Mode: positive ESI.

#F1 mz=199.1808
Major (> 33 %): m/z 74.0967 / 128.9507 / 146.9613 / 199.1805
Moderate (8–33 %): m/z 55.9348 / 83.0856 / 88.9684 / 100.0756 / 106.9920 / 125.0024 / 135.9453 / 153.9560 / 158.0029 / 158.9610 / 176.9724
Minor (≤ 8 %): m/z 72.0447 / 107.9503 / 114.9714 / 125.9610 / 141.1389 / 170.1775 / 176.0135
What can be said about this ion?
Ion formula probably C11H23N2O+. This spectrum alone may not be enough to confirm it. Much of the strong signal is not assigned to this ion. Retention time: 219 s.

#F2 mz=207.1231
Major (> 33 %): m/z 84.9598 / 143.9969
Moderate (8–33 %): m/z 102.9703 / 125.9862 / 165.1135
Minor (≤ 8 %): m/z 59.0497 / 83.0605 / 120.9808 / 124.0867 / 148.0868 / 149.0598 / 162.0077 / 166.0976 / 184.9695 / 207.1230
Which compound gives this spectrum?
Ion formula probably C10H15N4O+. This spectrum alone may not be enough to confirm it. Much of the strong signal is not assigned to this ion. Retention time: 199 s.

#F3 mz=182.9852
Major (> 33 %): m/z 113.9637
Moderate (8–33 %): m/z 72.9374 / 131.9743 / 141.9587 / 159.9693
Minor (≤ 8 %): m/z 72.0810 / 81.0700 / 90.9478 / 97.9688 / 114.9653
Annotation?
Reads as inorganic or metal-containing ion. Retention time: 191 s.

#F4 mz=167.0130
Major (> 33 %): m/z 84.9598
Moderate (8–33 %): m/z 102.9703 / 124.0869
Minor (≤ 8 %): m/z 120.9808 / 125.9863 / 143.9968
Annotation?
Reads as inorganic or metal-containing ion. Retention time: 216 s.

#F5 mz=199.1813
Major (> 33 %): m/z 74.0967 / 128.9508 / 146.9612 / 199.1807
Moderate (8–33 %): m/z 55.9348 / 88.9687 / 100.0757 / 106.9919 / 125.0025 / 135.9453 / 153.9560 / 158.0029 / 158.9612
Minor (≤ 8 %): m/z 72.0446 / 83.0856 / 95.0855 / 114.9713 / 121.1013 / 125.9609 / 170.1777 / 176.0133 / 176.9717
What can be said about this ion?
Ion formula probably C11H23N2O+. This spectrum alone may not be enough to confirm it. Much of the strong signal is not assigned to this ion. Retention time: 199 s.

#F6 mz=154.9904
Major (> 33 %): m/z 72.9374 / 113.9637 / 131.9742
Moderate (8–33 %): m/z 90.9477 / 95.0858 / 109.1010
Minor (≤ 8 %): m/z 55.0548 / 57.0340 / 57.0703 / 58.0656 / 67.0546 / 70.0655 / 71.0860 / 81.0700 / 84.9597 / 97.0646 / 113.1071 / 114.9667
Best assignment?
Reads as inorganic or metal-containing ion. Retention time: 211 s.

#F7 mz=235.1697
Major (> 33 %): m/z 235.1694 [precursor]
Moderate (8–33 %): m/z 57.0704 [C4H9+] / 177.0547 / 179.1063 [C11H15O2+ (loss of C4H8)]
Minor (≤ 8 %): m/z 51.9297 / 59.0496 [C3H7O+] / 70.0333 / 73.0287 [C3H5O2+] / 88.0216
Identity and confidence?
Tentatively 3,5-Ditert-butyl-4-hydroxybenzaldehyde, CC(C)(C)c1cc(C=O)cc(C(C)(C)C)c1O or a related isomer (C15H22O2, [M+H]+). Retention time: 210 s.
Structure candidates for C15H22O2 [M+H]+, most likely first: 3,5-Ditert-butyl-4-hydroxybenzaldehyde, CC(C)(C)c1cc(C=O)cc(C(C)(C)C)c1O 38%; 3,5-Di-tert-butylsalicylaldehyde, CC(C)(C)c1cc(C=O)c(O)c(C(C)(C)C)c1 12%; not listed 50%

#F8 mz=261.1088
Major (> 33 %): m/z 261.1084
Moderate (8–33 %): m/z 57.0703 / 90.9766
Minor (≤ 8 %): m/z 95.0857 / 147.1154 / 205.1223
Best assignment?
By mass alone: 95.0857 C7H11+, 57.0703 C4H9+. Retention time: 212 s.

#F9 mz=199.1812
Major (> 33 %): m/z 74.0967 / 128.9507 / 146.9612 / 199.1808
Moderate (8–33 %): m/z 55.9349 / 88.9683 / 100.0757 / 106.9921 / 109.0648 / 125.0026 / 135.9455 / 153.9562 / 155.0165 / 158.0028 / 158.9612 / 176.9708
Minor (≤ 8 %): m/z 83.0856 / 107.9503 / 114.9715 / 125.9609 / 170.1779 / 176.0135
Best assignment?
Ion formula probably C11H23N2O+. This spectrum alone may not be enough to confirm it. Much of the strong signal is not assigned to this ion. Retention time: 209 s.

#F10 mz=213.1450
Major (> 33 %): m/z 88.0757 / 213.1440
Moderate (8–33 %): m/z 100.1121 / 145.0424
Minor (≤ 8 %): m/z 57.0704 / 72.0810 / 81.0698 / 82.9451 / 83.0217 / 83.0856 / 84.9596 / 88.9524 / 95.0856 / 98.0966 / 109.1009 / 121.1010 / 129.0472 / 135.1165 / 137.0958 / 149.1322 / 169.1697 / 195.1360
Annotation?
By mass alone: 57.0704 C4H9+. Retention time: 195 s.

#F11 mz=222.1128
Major (> 33 %): m/z 58.0656 [C3H8N+] / 90.9767 / 119.0493 [C8H7O+] / 222.1124 [precursor]
Moderate (8–33 %): m/z 91.0543 [C7H7+] / 123.0803 [C8H11O+ (loss of C4H5NO2)] / 135.0438 [C8H7O2+ (loss of C4H9NO)] / 163.0390 [C9H7O3+ (loss of C3H9N)] / 176.9811 / 178.1227 [C11H16NO+ (loss of CO2)] / 199.9966
Minor (≤ 8 %): m/z 69.0451 / 87.0443 [C4H7O2+] / 107.0859 [C8H11+] / 121.1011 [C9H13+] / 145.1020 / 149.0237 [C8H5O3+ (loss of C4H11N)] / 161.0968 [C11H13O+ (loss of CH3NO2)] / 163.0757 / 163.1116 [C11H15O+ (loss of CHNO2)] / 165.0911 [C10H13O2+ (loss of C2H3NO)] / 181.1228
Best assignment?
Ion formula probably C12H16NO3+. Retention time: 204 s.

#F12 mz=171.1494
Major (> 33 %): m/z 72.0447 [C3H6NO+ (loss of C6H13N)] / 89.0710 [C3H9N2O+ (loss of C6H10)] / 100.1121 [C6H14N+ (loss of C3H5NO)] / 142.1465 / 171.1492 [precursor]
Moderate (8–33 %): m/z 83.0856 [C6H11+ (loss of C3H8N2O)] / 88.9526 / 113.1072 [C6H13N2+ (loss of C3H6O)] / 130.0612 / 130.9664 / 148.9771
Minor (≤ 8 %): m/z 55.0547 [C4H7+] / 72.0811 [C4H10N+ (loss of C5H9NO)] / 86.0966 [C5H12N+ (loss of C4H7NO)] / 89.9399 / 101.1155 / 106.9630 / 107.9503 / 125.9609 / 128.1431 / 143.1497
Annotation?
C9H19N2O+; most likely C9H18N2O as [M+H]+. No structure assigned. Retention time: 197 s.
Structure candidates for C9H18N2O [M+H]+, most likely first: 3-Cyclohexyl-1,1-dimethylurea, CN(C)C(=O)NC1CCCCC1 32%; 1-Cyclohexyl-3-ethylurea, CCNC(=O)NC1CCCCC1 4%; not listed 64%

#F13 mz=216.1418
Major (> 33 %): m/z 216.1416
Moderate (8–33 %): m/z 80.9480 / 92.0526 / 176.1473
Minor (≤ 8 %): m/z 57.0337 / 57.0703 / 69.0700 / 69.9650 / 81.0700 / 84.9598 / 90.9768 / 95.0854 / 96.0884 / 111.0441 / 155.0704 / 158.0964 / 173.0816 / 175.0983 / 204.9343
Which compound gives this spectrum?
By mass alone: 95.0854 C7H11+, 81.0700 C6H9+, 69.0700 C5H9+, 57.0703 C4H9+, 57.0337 C3H5O+. Retention time: 224 s.

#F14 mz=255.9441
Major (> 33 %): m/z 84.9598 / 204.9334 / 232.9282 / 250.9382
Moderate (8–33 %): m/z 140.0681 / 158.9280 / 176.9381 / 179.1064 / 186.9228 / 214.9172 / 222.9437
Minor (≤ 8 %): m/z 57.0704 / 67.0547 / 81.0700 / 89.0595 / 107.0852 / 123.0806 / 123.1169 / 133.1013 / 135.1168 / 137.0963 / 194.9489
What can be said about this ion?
Reads as inorganic or metal-containing ion. Retention time: 205 s.

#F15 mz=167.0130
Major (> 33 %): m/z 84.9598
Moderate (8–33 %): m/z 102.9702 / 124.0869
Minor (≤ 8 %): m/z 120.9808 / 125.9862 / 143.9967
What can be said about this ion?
Reads as inorganic or metal-containing ion. Retention time: 206 s.

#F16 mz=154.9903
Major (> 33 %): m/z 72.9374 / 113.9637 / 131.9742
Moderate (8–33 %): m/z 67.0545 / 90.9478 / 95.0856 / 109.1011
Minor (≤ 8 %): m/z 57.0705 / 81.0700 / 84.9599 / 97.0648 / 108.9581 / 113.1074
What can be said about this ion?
Reads as inorganic or metal-containing ion. Retention time: 226 s.

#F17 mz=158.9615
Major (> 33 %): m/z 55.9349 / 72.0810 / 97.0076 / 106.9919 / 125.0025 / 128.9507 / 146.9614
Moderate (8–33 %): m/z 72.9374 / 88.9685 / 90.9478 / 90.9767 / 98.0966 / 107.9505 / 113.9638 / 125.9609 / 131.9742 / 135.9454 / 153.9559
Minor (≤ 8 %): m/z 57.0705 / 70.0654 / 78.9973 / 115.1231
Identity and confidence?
Reads as inorganic or metal-containing ion. Retention time: 212 s.

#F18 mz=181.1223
Major (> 33 %): m/z 181.1221 [precursor]
Moderate (8–33 %): m/z 56.9652 / 97.9914 / 107.0854 [C8H11+ (loss of C3H6O2)] / 111.9681 / 116.0015 / 121.0647 [C8H9O+ (loss of C3H8O)] / 121.1011 [C9H13+ (loss of C2H4O2)] / 123.0805 [C8H11O+ (loss of C3H6O)] / 129.9787 / 135.0806 [C9H11O+ (loss of C2H6O)] / 135.1169 [C10H15+ (loss of CH2O2)] / 140.0679 / 163.1115 [C11H15O+ (loss of H2O)]
Minor (≤ 8 %): m/z 93.0697 [C7H9+ (loss of C4H8O2)] / 95.0854 [C7H11+ (loss of C4H6O2)] / 112.9664 / 139.1230 / 145.1006 [C11H13+ (loss of 2 H2O)] / 158.0408 / 163.0755 / 176.9802
Best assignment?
Tentatively Dihydroactinidiolide, CC1(C)CCCC2(C)OC(=O)C=C12 or a related isomer (C11H16O2, [M+H]+). Retention time: 198 s.
Structure candidates for C11H16O2 [M+H]+, most likely first: Dihydroactinidiolide, CC1(C)CCCC2(C)OC(=O)C=C12 42%; not listed 58%

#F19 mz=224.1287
Major (> 33 %): m/z 93.0700 [C7H9+] / 165.0547 [C9H9O3+ (loss of C3H9N)] / 224.1283 [precursor]
Moderate (8–33 %): m/z 57.0704 [C4H9+] / 58.0656 [C3H8N+] / 79.0543 [C6H7+] / 109.1011 [C8H13+] / 113.9634 / 121.0650 [C8H9O+] / 124.0868 / 141.9590 / 149.1327 [C11H17+ (loss of CHNO3)] / 155.9747 / 159.9691 / 200.9723
Minor (≤ 8 %): m/z 60.0811 [C3H10N+] / 69.0703 [C5H9+] / 91.0544 [C7H7+] / 95.0850 [C7H11+] / 107.0858 [C8H11+] / 121.1012 [C9H13+] / 177.9560
Best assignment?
Ion formula C12H18NO3+; adduct and structure open. A better scan would help confirm this. Retention time: 214 s.

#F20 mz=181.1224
Major (> 33 %): m/z 181.1223 [precursor]
Moderate (8–33 %): m/z 56.9653 / 107.0855 [C8H11+ (loss of C3H6O2)] / 121.0649 [C8H9O+ (loss of C3H8O)] / 135.1167 [C10H15+ (loss of CH2O2)] / 163.1118 [C11H15O+ (loss of H2O)]
Minor (≤ 8 %): m/z 81.0701 [C6H9+] / 93.0702 [C7H9+ (loss of C4H8O2)] / 95.0856 [C7H11+ (loss of C4H6O2)] / 97.9912 / 111.9685 / 116.0019 / 121.1013 [C9H13+ (loss of C2H4O2)] / 123.0806 [C8H11O+ (loss of C3H6O)] / 123.1162 [C9H15+ (loss of C2H2O2)] / 134.0126 / 136.1202 / 139.0750 [C8H11O2+ (loss of C3H6)] / 139.1231 / 140.0682 / 145.1013 [C11H13+ (loss of 2 H2O)] / 164.1153
Which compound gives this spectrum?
Tentatively Dihydroactinidiolide, CC1(C)CCCC2(C)OC(=O)C=C12 or a related isomer (C11H16O2, [M+H]+). Retention time: 228 s.
Structure candidates for C11H16O2 [M+H]+, most likely first: Dihydroactinidiolide, CC1(C)CCCC2(C)OC(=O)C=C12 43%; not listed 57%

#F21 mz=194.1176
Major (> 33 %): m/z 135.0439 [C8H7O2+ (loss of C3H9N)] / 194.1174 [precursor]
Moderate (8–33 %): m/z 58.0656 [C3H8N+]
Minor (≤ 8 %): m/z 59.0495 [C3H7O+] / 89.0595 / 95.0854 / 107.0491 / 109.0644 / 109.1011 / 119.0853 [C9H11+ (loss of C2H5NO2)] / 121.1009 / 135.1167 [C10H15+ (loss of CHNO2)] / 136.0476 / 137.0958 [C9H13O+ (loss of C2H3NO)] / 138.0552 / 138.0662 / 170.9730
What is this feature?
C11H16NO2+; most likely C11H16NO2 as [M]+. No structure assigned. Retention time: 208 s.
Structure candidates for C11H16NO2 [M]+, most likely first: (4-carboxyphenyl)methyl-trimethylazanium, C[N+](C)(C)Cc1ccc(C(=O)O)cc1 55%; (3-carboxyphenyl)methyl-trimethylazanium, C[N+](C)(C)Cc1cccc(C(=O)O)c1 6%; not listed 39%

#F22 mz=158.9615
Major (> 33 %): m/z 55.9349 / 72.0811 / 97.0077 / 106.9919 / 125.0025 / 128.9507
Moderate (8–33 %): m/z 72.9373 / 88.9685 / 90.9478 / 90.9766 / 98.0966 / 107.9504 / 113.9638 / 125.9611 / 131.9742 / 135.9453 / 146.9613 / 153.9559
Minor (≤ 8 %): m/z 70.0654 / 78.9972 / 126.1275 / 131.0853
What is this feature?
Reads as inorganic or metal-containing ion. Retention time: 198 s.

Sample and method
MS platform: Q Exactive
Run type: blank
Data set: ONR MouseStudy
Keywords: Sleep Disruption
